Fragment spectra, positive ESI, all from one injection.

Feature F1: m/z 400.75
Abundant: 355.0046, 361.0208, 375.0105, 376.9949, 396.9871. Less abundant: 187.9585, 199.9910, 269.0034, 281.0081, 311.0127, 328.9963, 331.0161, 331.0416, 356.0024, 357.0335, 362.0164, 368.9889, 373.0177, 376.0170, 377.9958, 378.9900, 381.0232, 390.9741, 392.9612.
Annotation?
Likely inorganic or metal-containing ion. This scan alone may not settle the call. RT = 1.8 min

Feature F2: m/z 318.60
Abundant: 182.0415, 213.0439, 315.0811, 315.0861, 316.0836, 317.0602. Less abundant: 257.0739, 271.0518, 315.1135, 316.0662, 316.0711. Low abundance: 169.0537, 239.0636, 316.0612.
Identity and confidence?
Likely inorganic or metal-containing ion. This scan alone may not settle the call. RT = 1.8 min

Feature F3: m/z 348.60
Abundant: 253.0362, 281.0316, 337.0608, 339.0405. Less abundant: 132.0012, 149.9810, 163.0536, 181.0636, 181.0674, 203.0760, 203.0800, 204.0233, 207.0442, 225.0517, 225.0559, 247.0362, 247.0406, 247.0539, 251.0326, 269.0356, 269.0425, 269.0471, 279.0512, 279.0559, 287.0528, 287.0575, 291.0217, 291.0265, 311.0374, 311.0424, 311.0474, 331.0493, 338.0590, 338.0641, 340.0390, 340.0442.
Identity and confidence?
Likely inorganic or metal-containing ion. This scan alone may not settle the call. RT = 1.8 min

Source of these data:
Study organism: Water
Material: river water passive sampler extract
Method: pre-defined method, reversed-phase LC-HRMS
